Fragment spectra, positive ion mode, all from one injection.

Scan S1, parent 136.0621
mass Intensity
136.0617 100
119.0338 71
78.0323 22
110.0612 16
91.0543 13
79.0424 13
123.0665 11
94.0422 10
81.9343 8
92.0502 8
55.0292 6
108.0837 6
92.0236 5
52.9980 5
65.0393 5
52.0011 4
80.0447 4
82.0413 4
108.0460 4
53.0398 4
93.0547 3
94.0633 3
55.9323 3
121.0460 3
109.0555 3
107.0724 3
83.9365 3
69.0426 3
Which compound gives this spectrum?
Composition C5H6N5+; not identified further. Retention 37 s.

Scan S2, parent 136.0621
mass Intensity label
79.0403 100
65.0125 80 C3HN2+
119.0351 71 C5H3N4+
67.0290 69 C3H3N2+
78.0341 54
92.0232 52 C4H2N3+
55.0285 51 C2H3N2+
55.9325 28
66.0208 28
52.0313 27
94.0646 23
80.9233 19
77.0115 16
82.0650 13
51.0207 12
81.9368 12
122.0598 11
77.0232 10
93.0265 10
92.0459 9
77.0361 9
93.0578 9
108.0383 8
52.9450 7
123.0698 7
65.0388 6
56.0465 5
56.9818 5
Annotation?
Composition C5H6N5+; not identified further. Retention 37 s.

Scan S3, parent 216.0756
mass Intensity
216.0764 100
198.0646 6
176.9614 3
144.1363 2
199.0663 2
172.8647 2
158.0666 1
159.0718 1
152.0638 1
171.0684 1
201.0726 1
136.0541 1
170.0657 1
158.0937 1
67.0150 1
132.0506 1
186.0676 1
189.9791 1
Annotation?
Likely formula C11H9N3O2 ([M+H]+, ion C11H10N3O2+). Retention 37 s.

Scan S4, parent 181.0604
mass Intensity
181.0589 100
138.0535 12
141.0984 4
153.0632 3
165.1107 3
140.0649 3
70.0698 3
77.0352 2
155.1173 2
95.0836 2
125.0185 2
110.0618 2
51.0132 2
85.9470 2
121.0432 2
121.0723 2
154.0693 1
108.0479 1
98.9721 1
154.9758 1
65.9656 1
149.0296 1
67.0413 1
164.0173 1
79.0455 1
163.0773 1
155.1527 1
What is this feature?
Tentative composition C8H9N2O3+. Retention 38 s.

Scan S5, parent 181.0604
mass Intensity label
79.0404 100
78.0327 100 C5H4N+
110.0594 42 C6H8NO+
67.0397 32
65.0395 14 C5H5+
121.0381 14 C6H5N2O+
81.0442 13
181.0574 11
80.0471 10
109.0484 10
52.0289 10
77.0356 10
111.0607 10
71.0710 9
95.0371 9
84.0426 7 C4H6NO+
66.0351 7 C4H4N+
92.0463 7
104.9552 7
149.0836 6
70.0650 5
108.0717 5
139.0631 5
53.0368 5 C4H5+
94.0237 5
138.0603 5
113.0237 5 C5H5O3+
142.0472 4
Annotation?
Likely formula C8H8N2O3 ([M+H]+, ion C8H9N2O3+). Retention 38 s.

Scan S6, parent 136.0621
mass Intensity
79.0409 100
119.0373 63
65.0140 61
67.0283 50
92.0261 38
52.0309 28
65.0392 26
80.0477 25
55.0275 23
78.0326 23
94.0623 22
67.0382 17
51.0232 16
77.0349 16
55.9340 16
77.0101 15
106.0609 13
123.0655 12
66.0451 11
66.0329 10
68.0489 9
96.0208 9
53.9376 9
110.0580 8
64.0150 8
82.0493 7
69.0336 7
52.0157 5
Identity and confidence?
Composition C5H6N5+; not identified further. Retention 39 s.

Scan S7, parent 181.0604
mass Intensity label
181.0603 100 C8H9N2O3+ (precursor)
153.0659 13 C7H9N2O2+
138.0542 12 C7H8NO2+
110.0606 8 C6H8NO+
149.0324 5
138.0702 3
139.0621 3
156.0829 2
123.0893 2
163.0305 2
67.0428 2
97.9542 2
78.0342 2 C5H4N+
152.9072 2
136.0340 1
154.0655 1
95.0389 1
79.0393 1
155.1121 1
80.0475 1
128.0538 1
172.0870 1
106.0286 1 C6H4NO+
69.0306 1
51.0204 1
What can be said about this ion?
Likely formula C8H8N2O3 ([M+H]+, ion C8H9N2O3+). Retention 39 s.
Candidates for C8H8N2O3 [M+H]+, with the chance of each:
- 4% 5-(furan-2-yl)-5-methylimidazolidine-2,4-dione, CC1(c2ccco2)NC(=O)NC1=O
- 3% Cn1c(O)c2c(cc1=O)C(=O)NC2
- 3% COc1cc(O)c2[nH]c(=O)[nH]c2c1 (in silico)
- 90% other

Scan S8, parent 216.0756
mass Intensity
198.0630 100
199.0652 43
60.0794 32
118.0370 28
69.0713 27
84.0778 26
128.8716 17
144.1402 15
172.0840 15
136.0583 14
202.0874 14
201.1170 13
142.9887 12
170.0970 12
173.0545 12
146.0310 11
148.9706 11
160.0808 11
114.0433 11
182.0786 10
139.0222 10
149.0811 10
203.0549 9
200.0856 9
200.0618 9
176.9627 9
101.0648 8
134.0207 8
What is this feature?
Tentative composition C11H10N3O2+. A better scan would help confirm this. Retention 39 s.

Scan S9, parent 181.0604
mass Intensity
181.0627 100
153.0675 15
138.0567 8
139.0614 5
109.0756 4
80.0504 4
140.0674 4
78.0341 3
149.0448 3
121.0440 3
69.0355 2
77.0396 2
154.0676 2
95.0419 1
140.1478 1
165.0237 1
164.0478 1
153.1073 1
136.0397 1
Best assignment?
Low-mass fragments fit 80.0504 C5H6N+, 78.0341 C5H4N+. Retention 40 s.

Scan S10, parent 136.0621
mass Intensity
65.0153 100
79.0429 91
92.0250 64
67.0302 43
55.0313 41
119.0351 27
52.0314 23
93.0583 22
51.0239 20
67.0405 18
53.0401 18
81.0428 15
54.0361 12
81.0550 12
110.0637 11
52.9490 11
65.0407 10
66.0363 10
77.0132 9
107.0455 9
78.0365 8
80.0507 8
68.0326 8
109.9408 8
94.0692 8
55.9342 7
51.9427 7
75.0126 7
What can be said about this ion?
Composition C5H6N5+; not identified further. Retention 41 s.

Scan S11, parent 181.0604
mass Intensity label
138.0547 100 C7H8NO2+
149.0314 59
181.0596 56 C8H9N2O3+ (precursor)
79.0406 52
110.0606 49 C6H8NO+
78.0318 43
153.0670 28
82.0667 27
117.0550 23
121.0392 23 C6H5N2O+
140.0526 22
154.0284 21
139.0710 16
52.0318 15
129.0427 15
122.0406 14
121.0673 14
163.0620 13
166.0814 13
71.0135 12 C3H3O2+
97.0287 12 C5H5O2+
80.0462 11
111.0596 10
150.0511 10
109.0024 10 C4HN2O2+
154.0725 9
151.0041 9
136.1137 8
What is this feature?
Likely formula C8H8N2O3 ([M+H]+, ion C8H9N2O3+). Retention 42 s.
Candidates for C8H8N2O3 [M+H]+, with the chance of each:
- 5% 5-(furan-2-yl)-5-methylimidazolidine-2,4-dione, CC1(c2ccco2)NC(=O)NC1=O
- 4% 4-methoxypyrido[4,3-b][1,4]oxazin-3-one, CON1C(=O)COc2ccncc21
- 4% NC(=O)Oc1cccc(NC=O)c1 (in silico)
- 87% other

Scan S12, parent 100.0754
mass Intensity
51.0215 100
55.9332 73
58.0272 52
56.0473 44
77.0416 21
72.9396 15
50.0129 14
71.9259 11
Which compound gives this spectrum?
Tentative composition C5H10NO+. Some main peaks are unassigned, so the spectrum may be mixed. Retention 44 s.

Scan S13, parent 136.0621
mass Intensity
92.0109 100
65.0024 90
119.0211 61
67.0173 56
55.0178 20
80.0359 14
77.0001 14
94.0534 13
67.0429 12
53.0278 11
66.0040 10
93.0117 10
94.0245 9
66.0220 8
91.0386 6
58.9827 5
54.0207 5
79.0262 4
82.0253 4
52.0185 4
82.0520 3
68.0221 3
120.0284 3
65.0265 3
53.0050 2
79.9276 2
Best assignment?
Composition C5H6N5+; not identified further. A better scan would help confirm this. Retention 45 s.

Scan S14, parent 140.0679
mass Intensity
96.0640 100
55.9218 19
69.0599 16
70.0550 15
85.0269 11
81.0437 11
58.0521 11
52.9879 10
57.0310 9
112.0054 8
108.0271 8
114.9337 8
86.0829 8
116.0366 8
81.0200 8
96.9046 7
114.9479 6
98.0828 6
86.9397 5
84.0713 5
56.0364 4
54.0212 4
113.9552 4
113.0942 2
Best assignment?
Tentative composition C5H11NNaO2+. A better scan would help confirm this. Retention 45 s.

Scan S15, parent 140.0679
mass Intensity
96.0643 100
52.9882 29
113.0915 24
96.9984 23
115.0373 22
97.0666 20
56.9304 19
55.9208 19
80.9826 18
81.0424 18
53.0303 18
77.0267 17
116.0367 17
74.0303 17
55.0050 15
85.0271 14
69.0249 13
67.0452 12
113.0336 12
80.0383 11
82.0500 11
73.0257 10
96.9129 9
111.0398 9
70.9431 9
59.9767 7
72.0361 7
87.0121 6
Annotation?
Tentative composition C5H11NNaO2+. A better scan would help confirm this. Some main peaks are unassigned, so the spectrum may be mixed. Retention 46 s.

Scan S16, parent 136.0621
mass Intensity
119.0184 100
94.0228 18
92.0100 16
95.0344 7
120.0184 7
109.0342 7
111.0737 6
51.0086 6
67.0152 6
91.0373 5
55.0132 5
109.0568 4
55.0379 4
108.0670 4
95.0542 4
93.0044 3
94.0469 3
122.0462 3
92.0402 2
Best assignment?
Tentative composition C5H6N5+. A better scan would help confirm this. Retention 47 s.

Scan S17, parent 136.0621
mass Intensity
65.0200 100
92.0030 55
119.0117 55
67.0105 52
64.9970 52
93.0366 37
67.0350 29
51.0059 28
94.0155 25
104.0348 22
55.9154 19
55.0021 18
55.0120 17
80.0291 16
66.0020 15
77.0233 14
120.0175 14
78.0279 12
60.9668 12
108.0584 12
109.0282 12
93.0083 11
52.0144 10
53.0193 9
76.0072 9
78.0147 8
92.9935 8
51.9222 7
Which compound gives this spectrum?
Tentative composition C5H6N5+. A better scan would help confirm this. Some main peaks are unassigned, so the spectrum may be mixed. Retention 48 s.

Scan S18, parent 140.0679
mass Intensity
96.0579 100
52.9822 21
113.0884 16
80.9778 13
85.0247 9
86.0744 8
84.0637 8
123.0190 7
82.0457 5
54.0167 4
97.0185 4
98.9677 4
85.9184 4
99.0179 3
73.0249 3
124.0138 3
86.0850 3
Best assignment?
Tentative composition C5H11NNaO2+. A better scan would help confirm this. Retention 48 s.

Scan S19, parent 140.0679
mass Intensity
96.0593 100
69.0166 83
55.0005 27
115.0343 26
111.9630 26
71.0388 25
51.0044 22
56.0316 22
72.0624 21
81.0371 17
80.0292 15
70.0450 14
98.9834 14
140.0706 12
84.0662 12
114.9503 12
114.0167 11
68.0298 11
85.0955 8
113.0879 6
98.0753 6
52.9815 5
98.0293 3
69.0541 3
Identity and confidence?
Tentative composition C5H11NNaO2+. A better scan would help confirm this. Some main peaks are unassigned, so the spectrum may be mixed. Retention 49 s.

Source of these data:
Organism or sample type: Antarctic bacteria
Acquired on: Agilent QTOF
Project: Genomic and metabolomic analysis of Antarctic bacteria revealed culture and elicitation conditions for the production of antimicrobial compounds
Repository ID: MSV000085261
